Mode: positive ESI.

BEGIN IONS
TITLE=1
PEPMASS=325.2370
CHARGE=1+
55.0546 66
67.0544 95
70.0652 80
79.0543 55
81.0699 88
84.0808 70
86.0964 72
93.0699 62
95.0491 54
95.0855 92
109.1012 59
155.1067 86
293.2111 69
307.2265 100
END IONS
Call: Neutral losses: H2O to 307.2265, CH4O to 293.2111. By mass alone: 155.1067 C9H15O2+, 109.1012 C8H13+, 95.0855 C7H11+, 95.0491 C6H7O+, 93.0699 C7H9+, 86.0964 C5H12N+, 84.0808 C5H10N+, 81.0699 C6H9+, 79.0543 C6H7+, 70.0652 C4H8N+, 67.0544 C5H7+, 55.0546 C4H7+. Elutes at 2.7 min.

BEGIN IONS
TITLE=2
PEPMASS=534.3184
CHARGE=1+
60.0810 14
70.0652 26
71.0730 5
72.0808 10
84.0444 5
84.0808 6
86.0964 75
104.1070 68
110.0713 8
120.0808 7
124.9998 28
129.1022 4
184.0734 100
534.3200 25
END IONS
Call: Tentatively the lipid PC 18:2 (C26H48NO8P, [M+H]+). Elutes at 2.7 min.
Fragment ions: 60.0810 C3H10N+ | 70.0652 C4H8N+ | 72.0808 C4H10N+ | 84.0444 C4H6NO+ | 84.0808 C5H10N+ | 86.0964 C5H12N+ | 104.1070 C5H14NO+ | 120.0808 C8H10N+ | 124.9998 C2H6O4P+ | 184.0734 C5H15NO4P+ | 534.3200 precursor

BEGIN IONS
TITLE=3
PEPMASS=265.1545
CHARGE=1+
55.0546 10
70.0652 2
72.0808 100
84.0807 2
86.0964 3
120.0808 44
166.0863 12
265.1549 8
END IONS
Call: Likely Valylphenylalanine, CC(C)C(N)C(=O)NC(Cc1ccccc1)C(=O)O or a close isomer (C14H20N2O3, [M+H]+). Likely class: Carboxylic acids and derivatives. Elutes at 2.7 min.
Fragment ions: 55.0546 C4H7+ | 72.0808 C4H10N+ | 120.0808 C8H10N+ | 166.0863 C9H12NO2+ (C5H9NO lost) | 265.1549 precursor
Ranked candidates for C14H20N2O3 [M+H]+: Valylphenylalanine, CC(C)C(N)C(=O)NC(Cc1ccccc1)C(=O)O: 0.77 | not listed: 0.23

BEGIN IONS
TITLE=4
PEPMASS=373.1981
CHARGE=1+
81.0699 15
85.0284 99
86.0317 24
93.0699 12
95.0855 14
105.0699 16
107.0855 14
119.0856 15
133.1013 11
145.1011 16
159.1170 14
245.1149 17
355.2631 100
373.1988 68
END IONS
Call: By mass alone: 159.1170 C12H15+, 145.1011 C11H13+, 133.1013 C10H13+, 119.0856 C9H11+, 107.0855 C8H11+, 105.0699 C8H9+, 95.0855 C7H11+, 93.0699 C7H9+, 85.0284 C4H5O2+, 81.0699 C6H9+. Elutes at 2.8 min.

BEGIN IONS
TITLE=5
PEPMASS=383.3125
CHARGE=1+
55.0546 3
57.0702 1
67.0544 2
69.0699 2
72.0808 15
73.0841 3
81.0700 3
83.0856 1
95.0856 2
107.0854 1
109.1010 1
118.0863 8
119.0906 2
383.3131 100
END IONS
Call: The ion is C21H44NaO4+. This ion alone may not settle the call. Elutes at 3.3 min.

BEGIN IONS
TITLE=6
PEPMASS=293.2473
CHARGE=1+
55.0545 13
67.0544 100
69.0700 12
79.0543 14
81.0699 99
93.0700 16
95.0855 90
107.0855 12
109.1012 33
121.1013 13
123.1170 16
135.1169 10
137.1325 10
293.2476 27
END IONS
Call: Tentatively the lipid FA 18:3 methyl ester (C19H32O2, [M+H]+). Elutes at 4.5 min.
Fragment ions: 55.0545 C4H7+ | 67.0544 C5H7+ | 69.0700 C5H9+ | 79.0543 C6H7+ | 81.0699 C6H9+ | 93.0700 C7H9+ | 95.0855 C7H11+ | 107.0855 C8H11+ | 109.1012 C8H13+ | 121.1013 C9H13+ | 123.1170 C9H15+ | 135.1169 C10H15+ | 137.1325 C10H17+ | 293.2476 precursor

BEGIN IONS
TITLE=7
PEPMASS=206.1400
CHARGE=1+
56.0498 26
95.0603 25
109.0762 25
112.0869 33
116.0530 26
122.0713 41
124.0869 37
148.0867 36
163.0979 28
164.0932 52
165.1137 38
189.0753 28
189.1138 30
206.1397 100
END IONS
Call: Ion formula probably C10H16N5+. Elutes at 4.6 min.
Fragment ions: 56.0498 C3H6N+ | 95.0603 C5H7N2+ | 109.0762 C6H9N2+ (C4H7N3 lost) | 112.0869 C5H10N3+ (C5H6N2 lost) | 122.0713 C6H8N3+ (C4H8N2 lost) | 124.0869 C6H10N3+ (C4H6N2 lost) | 148.0867 C8H10N3+ (C2H6N2 lost) | 163.0979 C8H11N4+ (C2H5N lost) | 164.0932 C7H10N5+ (C3H6 lost) | 165.1137 C8H13N4+ (C2H3N lost) | 189.1138 C10H13N4+ (NH3 lost) | 206.1397 precursor

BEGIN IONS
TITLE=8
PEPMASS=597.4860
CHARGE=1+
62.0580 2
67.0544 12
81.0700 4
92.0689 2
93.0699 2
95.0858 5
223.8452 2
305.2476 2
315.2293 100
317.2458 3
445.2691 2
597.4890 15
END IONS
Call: C37H66NaO4+; most likely C37H66O4 as [M+Na]+. No structure assigned. Elutes at 4.8 min.
Fragment ions: 67.0544 C5H7+ | 81.0700 C6H9+ | 95.0858 C7H11+ | 315.2293 C19H32NaO2+ | 597.4890 precursor

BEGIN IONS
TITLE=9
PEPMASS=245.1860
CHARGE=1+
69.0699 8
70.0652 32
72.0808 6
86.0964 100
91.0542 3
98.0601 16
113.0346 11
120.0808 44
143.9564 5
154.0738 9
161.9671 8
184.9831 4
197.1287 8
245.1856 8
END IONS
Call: Tentatively H-Leu-Ile-OH, CCC(C)C(NC(=O)C(N)CC(C)C)C(=O)O or a related isomer (C12H24N2O3, [M+H]+). Likely class: Carboxylic acids and derivatives. Elutes at 5.9 min.
Fragment ions: 69.0699 C5H9+ | 70.0652 C4H8N+ | 72.0808 C4H10N+ | 86.0964 C5H12N+ | 98.0601 C5H8NO+ | 113.0346 C4H5N2O2+ | 120.0808 C8H10N+ | 197.1287 C10H17N2O2+ (C2H8O lost) | 245.1856 precursor

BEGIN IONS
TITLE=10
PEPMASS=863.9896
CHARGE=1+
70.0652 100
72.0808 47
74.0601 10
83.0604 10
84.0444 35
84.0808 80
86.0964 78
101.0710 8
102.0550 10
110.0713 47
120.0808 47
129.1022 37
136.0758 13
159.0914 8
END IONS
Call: By mass alone: 159.0914 C10H11N2+, 136.0758 C8H10NO+, 129.1022 C6H13N2O+, 120.0808 C8H10N+, 110.0713 C5H8N3+, 102.0550 C4H8NO2+, 101.0710 C4H9N2O+, 86.0964 C5H12N+, 84.0808 C5H10N+, 84.0444 C4H6NO+, 83.0604 C4H7N2+, 74.0601 C3H8NO+, 72.0808 C4H10N+, 70.0652 C4H8N+. Elutes at 6.0 min.

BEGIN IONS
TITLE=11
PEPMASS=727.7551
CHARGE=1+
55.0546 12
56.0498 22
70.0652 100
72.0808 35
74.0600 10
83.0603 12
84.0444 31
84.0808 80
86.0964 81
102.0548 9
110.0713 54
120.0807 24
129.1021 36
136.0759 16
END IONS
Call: By mass alone: 136.0759 C8H10NO+, 129.1021 C6H13N2O+, 120.0807 C8H10N+, 110.0713 C5H8N3+, 102.0548 C4H8NO2+, 86.0964 C5H12N+, 84.0808 C5H10N+, 84.0444 C4H6NO+, 83.0603 C4H7N2+, 74.0600 C3H8NO+, 72.0808 C4H10N+, 70.0652 C4H8N+, 56.0498 C3H6N+, 55.0546 C4H7+. Elutes at 6.0 min.

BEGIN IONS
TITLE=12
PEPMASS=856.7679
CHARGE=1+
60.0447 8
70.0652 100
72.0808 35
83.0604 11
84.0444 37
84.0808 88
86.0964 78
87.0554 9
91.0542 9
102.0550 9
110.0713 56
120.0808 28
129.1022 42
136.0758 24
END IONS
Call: By mass alone: 136.0758 C8H10NO+, 129.1022 C6H13N2O+, 120.0808 C8H10N+, 110.0713 C5H8N3+, 102.0550 C4H8NO2+, 91.0542 C7H7+, 87.0554 C3H7N2O+, 86.0964 C5H12N+, 84.0808 C5H10N+, 84.0444 C4H6NO+, 83.0604 C4H7N2+, 72.0808 C4H10N+, 70.0652 C4H8N+, 60.0447 C2H6NO+. Elutes at 6.0 min.

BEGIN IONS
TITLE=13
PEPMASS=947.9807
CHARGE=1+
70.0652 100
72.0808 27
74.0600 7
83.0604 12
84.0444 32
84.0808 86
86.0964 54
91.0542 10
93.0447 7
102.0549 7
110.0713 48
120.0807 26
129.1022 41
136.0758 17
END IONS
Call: By mass alone: 136.0758 C8H10NO+, 129.1022 C6H13N2O+, 120.0807 C8H10N+, 110.0713 C5H8N3+, 102.0549 C4H8NO2+, 93.0447 C5H5N2+, 91.0542 C7H7+, 86.0964 C5H12N+, 84.0808 C5H10N+, 84.0444 C4H6NO+, 83.0604 C4H7N2+, 74.0600 C3H8NO+, 72.0808 C4H10N+, 70.0652 C4H8N+. Elutes at 6.1 min.

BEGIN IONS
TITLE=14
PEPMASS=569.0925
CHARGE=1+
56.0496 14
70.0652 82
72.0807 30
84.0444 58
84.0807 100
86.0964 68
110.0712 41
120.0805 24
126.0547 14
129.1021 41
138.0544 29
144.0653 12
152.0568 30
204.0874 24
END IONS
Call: By mass alone: 144.0653 C6H10NO3+, 129.1021 C6H13N2O+, 126.0547 C6H8NO2+, 120.0805 C8H10N+, 110.0712 C5H8N3+, 86.0964 C5H12N+, 84.0807 C5H10N+, 84.0444 C4H6NO+, 72.0807 C4H10N+, 70.0652 C4H8N+, 56.0496 C3H6N+. Elutes at 6.1 min.

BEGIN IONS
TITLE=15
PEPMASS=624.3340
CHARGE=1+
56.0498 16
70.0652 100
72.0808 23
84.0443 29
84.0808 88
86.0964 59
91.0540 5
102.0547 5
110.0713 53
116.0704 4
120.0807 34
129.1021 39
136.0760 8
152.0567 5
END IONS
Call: By mass alone: 136.0760 C8H10NO+, 129.1021 C6H13N2O+, 120.0807 C8H10N+, 110.0713 C5H8N3+, 91.0540 C7H7+, 86.0964 C5H12N+, 84.0808 C5H10N+, 84.0443 C4H6NO+, 72.0808 C4H10N+, 70.0652 C4H8N+, 56.0498 C3H6N+. Tentative formulas, best first: C27H50N3O13+ (score 0.10, explains 93%). Elutes at 6.2 min.

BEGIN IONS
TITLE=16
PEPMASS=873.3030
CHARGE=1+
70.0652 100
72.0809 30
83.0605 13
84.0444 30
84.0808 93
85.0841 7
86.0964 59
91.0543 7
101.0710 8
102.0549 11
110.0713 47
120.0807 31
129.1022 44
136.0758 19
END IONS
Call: By mass alone: 136.0758 C8H10NO+, 129.1022 C6H13N2O+, 120.0807 C8H10N+, 110.0713 C5H8N3+, 102.0549 C4H8NO2+, 101.0710 C4H9N2O+, 91.0543 C7H7+, 86.0964 C5H12N+, 84.0808 C5H10N+, 84.0444 C4H6NO+, 83.0605 C4H7N2+, 72.0809 C4H10N+, 70.0652 C4H8N+. Elutes at 6.2 min.

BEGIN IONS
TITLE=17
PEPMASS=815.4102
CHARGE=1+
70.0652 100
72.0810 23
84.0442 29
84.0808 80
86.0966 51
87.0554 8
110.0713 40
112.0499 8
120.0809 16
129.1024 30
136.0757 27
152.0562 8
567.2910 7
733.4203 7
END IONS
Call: By mass alone: 136.0757 C8H10NO+, 129.1024 C6H13N2O+, 120.0809 C8H10N+, 110.0713 C5H8N3+, 87.0554 C3H7N2O+, 86.0966 C5H12N+, 84.0808 C5H10N+, 84.0442 C4H6NO+, 72.0810 C4H10N+, 70.0652 C4H8N+. Elutes at 6.4 min.

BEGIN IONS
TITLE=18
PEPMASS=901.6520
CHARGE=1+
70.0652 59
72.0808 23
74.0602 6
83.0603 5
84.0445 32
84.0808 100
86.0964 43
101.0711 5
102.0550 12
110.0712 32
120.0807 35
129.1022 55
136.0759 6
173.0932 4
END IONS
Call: By mass alone: 136.0759 C8H10NO+, 129.1022 C6H13N2O+, 120.0807 C8H10N+, 110.0712 C5H8N3+, 102.0550 C4H8NO2+, 101.0711 C4H9N2O+, 86.0964 C5H12N+, 84.0808 C5H10N+, 84.0445 C4H6NO+, 74.0602 C3H8NO+, 72.0808 C4H10N+, 70.0652 C4H8N+. Elutes at 6.4 min.

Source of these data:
Sample origin: Mus musculus
Mass spectrometer: Q Exactive
Time: 89 days post infection
Distance from anus: 50 cm
Material: small intestine tissue
Treatment: uninfected control
Setting: duodenum
Health: healthy
Method: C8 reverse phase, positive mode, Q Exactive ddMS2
Dataset: Mice GIMap Small-Intestine Positive
Repository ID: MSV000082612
